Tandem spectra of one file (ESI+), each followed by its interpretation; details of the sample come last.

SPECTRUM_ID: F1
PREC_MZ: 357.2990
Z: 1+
[115.0388, 100] C5H7O3+
[128.9531, 11]
[181.7850, 6]
[199.1841, 7]
[204.1045, 5]
[205.2377, 7]
[212.1629, 7]
[227.9037, 6]
[276.0622, 6]
[287.0043, 10]
[305.7172, 7]
[323.0143, 8]
[331.3226, 6]
ID: C21H41O4+; most likely C21H40O4 as [M+H]+. No structure assigned. A better scan would help confirm this. Estimated probability 0.90. RT = 75 s

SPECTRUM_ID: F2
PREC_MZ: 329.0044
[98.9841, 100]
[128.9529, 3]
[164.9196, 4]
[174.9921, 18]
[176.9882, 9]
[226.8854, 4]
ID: Reads as inorganic or metal-containing ion. Estimated probability 0.80. RT = 151 s

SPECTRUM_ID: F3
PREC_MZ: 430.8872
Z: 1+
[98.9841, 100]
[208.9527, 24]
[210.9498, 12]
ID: Reads as inorganic or metal-containing ion. Estimated probability 0.80. RT = 216 s

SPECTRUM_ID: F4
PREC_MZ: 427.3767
[101.0596, 38] C5H9O2+
[111.0440, 100] C6H7O2+
[129.0544, 68] C6H9O3+
[147.0648, 4] C6H11O4+
[159.0273, 34]
[269.2106, 10] C16H29O3+
[291.0696, 20]
ID: C26H51O4+; most likely C26H50O4 as [M+H]+. No structure assigned. Estimated probability 0.97. RT = 230 s.
Ranked candidates for C26H50O4 [M+H]+: bis(8-methylnonyl) hexanedioate, CC(C)CCCCCCCOC(=O)CCCCC(=O)OCCCCCCCC(C)C (21%); didecyl hexanedioate, CCCCCCCCCCOC(=O)CCCCC(=O)OCCCCCCCCCC (8%); bis(5-methyl-2-propan-2-ylhexyl) hexanedioate, CC(C)CCC(COC(=O)CCCCC(=O)OCC(CCC(C)C)C(C)C)C(C)C (3%); something else (68%)

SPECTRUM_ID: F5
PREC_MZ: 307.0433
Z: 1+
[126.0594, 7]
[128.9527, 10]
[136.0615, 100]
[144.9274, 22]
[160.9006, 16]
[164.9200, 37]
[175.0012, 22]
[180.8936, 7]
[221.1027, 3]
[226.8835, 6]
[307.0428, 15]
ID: Best ion formula, uncertain: C14H11O8+. A better scan would help confirm this. Some main peaks are unassigned, so the spectrum may be mixed. RT = 208 s

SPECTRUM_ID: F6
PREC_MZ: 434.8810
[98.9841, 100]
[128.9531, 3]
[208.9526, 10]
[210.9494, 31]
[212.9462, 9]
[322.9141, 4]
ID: Reads as inorganic or metal-containing ion. Estimated probability 0.80. RT = 117 s

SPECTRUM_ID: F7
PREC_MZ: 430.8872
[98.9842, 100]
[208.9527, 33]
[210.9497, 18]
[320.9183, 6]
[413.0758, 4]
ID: Reads as inorganic or metal-containing ion. Estimated probability 0.80. RT = 143 s

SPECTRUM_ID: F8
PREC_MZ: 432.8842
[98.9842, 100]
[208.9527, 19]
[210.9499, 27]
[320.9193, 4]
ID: Reads as inorganic or metal-containing ion. Estimated probability 0.80. RT = 80 s

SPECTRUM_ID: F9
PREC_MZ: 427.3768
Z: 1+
[101.0596, 51] C5H9O2+
[111.0440, 100] C6H7O2+
[128.9522, 5]
[129.0544, 65] C6H9O3+
[147.0646, 7] C6H11O4+
[164.9202, 23]
[269.2106, 6] C16H29O3+
[286.8395, 4]
[306.8512, 4]
[328.8297, 4]
ID: C26H51O4+; most likely C26H50O4 as [M+H]+. No structure assigned. Estimated probability 0.98. RT = 92 s.
Ranked candidates for C26H50O4 [M+H]+: bis(8-methylnonyl) hexanedioate, CC(C)CCCCCCCOC(=O)CCCCC(=O)OCCCCCCCC(C)C (21%); didecyl hexanedioate, CCCCCCCCCCOC(=O)CCCCC(=O)OCCCCCCCCCC (8%); bis(5-methyl-2-propan-2-ylhexyl) hexanedioate, CC(C)CCC(COC(=O)CCCCC(=O)OCC(CCC(C)C)C(C)C)C(C)C (3%); something else (68%)

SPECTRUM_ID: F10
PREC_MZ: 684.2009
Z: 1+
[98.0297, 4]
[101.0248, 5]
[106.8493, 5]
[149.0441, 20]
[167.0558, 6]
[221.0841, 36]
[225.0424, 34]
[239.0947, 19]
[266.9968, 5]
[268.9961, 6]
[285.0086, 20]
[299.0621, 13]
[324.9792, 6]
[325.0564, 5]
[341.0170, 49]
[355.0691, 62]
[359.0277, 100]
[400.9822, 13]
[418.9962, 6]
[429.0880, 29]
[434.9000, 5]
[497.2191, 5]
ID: Reads as siloxane background ion. Estimated probability 0.95. RT = 48 s

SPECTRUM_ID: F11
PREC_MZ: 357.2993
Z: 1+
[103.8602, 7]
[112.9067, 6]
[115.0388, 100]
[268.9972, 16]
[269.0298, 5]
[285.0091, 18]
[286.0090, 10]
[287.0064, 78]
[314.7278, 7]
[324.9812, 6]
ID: Best ion formula, uncertain: C21H41O4+. A better scan would help confirm this. RT = 221 s

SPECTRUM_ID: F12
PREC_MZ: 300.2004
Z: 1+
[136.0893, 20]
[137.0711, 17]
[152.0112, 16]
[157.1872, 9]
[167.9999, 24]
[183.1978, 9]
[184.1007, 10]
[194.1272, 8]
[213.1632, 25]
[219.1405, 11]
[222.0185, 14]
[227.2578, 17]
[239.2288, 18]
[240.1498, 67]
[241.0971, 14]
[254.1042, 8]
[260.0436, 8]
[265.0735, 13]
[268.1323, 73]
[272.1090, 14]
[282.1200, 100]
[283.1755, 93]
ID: Mass differences fit NH3 to 283.1755. No confident formula. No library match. RT = 196 s

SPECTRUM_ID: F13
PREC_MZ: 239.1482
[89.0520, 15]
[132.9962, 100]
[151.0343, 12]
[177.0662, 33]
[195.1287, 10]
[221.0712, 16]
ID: Composition C10H23O6+; not identified further. A better scan would help confirm this. Some main peaks are unassigned, so the spectrum may be mixed. RT = 227 s

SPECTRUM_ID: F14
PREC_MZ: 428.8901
[98.9840, 100]
[149.0447, 5]
[208.9525, 49] C3H8Cl2O4P+
[318.9212, 8]
[341.0168, 9]
[359.0274, 16]
ID: [M+H]+ of C9H15Cl6O4P; probably Tris(1,3-dichloro-2-propyl) phosphate, O=P(OC(CCl)CCl)(OC(CCl)CCl)OC(CCl)CCl or a near isomer. Estimated probability 0.77. RT = 105 s.
Ranked candidates for C9H15Cl6O4P [M+H]+: Tris(1,3-dichloro-2-propyl) phosphate, O=P(OC(CCl)CCl)(OC(CCl)CCl)OC(CCl)CCl (40%); something else (60%)

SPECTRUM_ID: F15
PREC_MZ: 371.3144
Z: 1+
[91.8780, 5]
[101.0596, 52] C5H9O2+
[111.0440, 100] C6H7O2+
[128.9533, 20]
[129.0543, 89] C6H9O3+
[142.1273, 6]
[147.0657, 16] C6H11O4+
[184.8865, 6]
[195.0362, 9]
[201.1491, 6] C11H21O3+
[227.8970, 6]
[268.2649, 7]
[285.0101, 13]
[286.8344, 8]
[313.6760, 6]
[353.2814, 6]
ID: Tentatively Di(2-ethylhexyl) adipate, CCCCC(CC)COC(=O)CCCCC(=O)OCC(CC)CCCC (C22H42O4, [M+H]+). Likely class: Fatty Acyls. A better scan would help confirm this. Estimated probability 0.52. RT = 99 s.
Ranked candidates for C22H42O4 [M+H]+: Di(2-ethylhexyl) adipate, CCCCC(CC)COC(=O)CCCCC(=O)OCC(CC)CCCC (52%); Dioctyl adipate, CCCCCCCCOC(=O)CCCCC(=O)OCCCCCCCC (9%); something else (39%)

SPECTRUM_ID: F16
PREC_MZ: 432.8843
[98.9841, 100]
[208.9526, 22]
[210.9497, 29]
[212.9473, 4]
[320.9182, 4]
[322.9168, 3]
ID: Reads as inorganic or metal-containing ion. Estimated probability 0.80. RT = 145 s

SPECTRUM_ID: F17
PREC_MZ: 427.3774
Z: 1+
[101.0596, 51] C5H9O2+
[111.0440, 100] C6H7O2+
[129.0544, 61] C6H9O3+
[147.0654, 9] C6H11O4+
[269.2103, 5] C16H29O3+
ID: C26H51O4+; most likely C26H50O4 as [M+H]+. No structure assigned. Estimated probability 0.99. RT = 159 s.
Ranked candidates for C26H50O4 [M+H]+: bis(8-methylnonyl) hexanedioate, CC(C)CCCCCCCOC(=O)CCCCC(=O)OCCCCCCCC(C)C (21%); didecyl hexanedioate, CCCCCCCCCCOC(=O)CCCCC(=O)OCCCCCCCCCC (8%); bis(5-methyl-2-propan-2-ylhexyl) hexanedioate, CC(C)CCC(COC(=O)CCCCC(=O)OCC(CCC(C)C)C(C)C)C(C)C (3%); something else (68%)

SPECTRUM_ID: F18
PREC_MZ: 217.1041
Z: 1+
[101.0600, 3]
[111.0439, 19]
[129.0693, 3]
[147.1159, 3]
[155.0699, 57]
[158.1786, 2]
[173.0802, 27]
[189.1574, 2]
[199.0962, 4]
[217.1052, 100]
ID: Best ion formula, uncertain: C9H14N4NaO+. The call may need more than this one scan. RT = 211 s

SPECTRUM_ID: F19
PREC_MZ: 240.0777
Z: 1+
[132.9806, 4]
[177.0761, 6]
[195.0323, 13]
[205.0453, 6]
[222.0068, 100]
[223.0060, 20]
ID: Composition C12H15ClNO2+; not identified further. A better scan would help confirm this. Some main peaks are unassigned, so the spectrum may be mixed. RT = 225 s

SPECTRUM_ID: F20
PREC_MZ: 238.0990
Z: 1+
[110.1406, 3]
[140.1828, 9]
[166.0943, 8]
[175.1864, 5]
[177.0266, 6]
[178.1707, 6]
[179.1985, 20]
[193.2039, 31]
[196.0528, 25] C10H11ClNO+ (C3H6 lost)
[207.0581, 40]
[210.1042, 8] C12H17ClN+ (CO lost)
[220.0647, 100] C13H13ClO+•
[221.1334, 26]
ID: Likely Ketamine, CNC1(c2ccccc2Cl)CCCCC1=O (C13H16ClNO, [M+H]+). A better scan would help confirm this. Estimated probability 0.89. RT = 86 s.
Ranked candidates for C13H16ClNO [M+H]+: Ketamine, CNC1(c2ccccc2Cl)CCCCC1=O (89%); something else (11%)

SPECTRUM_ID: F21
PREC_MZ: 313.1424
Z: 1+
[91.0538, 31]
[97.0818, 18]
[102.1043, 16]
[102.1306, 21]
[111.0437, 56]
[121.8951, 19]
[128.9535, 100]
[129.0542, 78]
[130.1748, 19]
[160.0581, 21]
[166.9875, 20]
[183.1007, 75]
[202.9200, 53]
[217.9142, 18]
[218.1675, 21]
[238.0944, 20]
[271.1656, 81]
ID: Best ion formula, uncertain: C19H21O4+. A better scan would help confirm this. RT = 121 s

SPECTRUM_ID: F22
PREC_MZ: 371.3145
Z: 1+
[101.0595, 54] C5H9O2+
[111.0439, 100] C6H7O2+
[116.9678, 6]
[128.9533, 18]
[129.0543, 65] C6H9O3+
[136.0568, 4]
[147.0637, 5]
[195.0368, 9]
[231.0052, 5]
[257.7163, 6]
[268.2616, 8]
[279.8520, 5]
[285.0093, 10]
ID: Likely Di(2-ethylhexyl) adipate, CCCCC(CC)COC(=O)CCCCC(=O)OCC(CC)CCCC (C22H42O4, [M+H]+). Likely class: Fatty Acyls. A better scan would help confirm this. Estimated probability 0.70. RT = 32 s.
Ranked candidates for C22H42O4 [M+H]+: Di(2-ethylhexyl) adipate, CCCCC(CC)COC(=O)CCCCC(=O)OCC(CC)CCCC (70%); Dioctyl adipate, CCCCCCCCOC(=O)CCCCC(=O)OCCCCCCCC (6%); something else (24%)

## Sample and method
Species: Mus musculus
MS platform: LTQ Orbitrap Velos
Study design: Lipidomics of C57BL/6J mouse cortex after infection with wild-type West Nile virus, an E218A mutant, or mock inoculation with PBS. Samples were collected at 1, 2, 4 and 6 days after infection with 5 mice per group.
Strain: C57BL/6J
Material: brain cortex
Treatment: mock (PBS)
Time: 4 days
Method: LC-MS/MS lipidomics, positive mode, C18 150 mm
Extract: MPLEx chloroform/methanol, lipid phase
Study: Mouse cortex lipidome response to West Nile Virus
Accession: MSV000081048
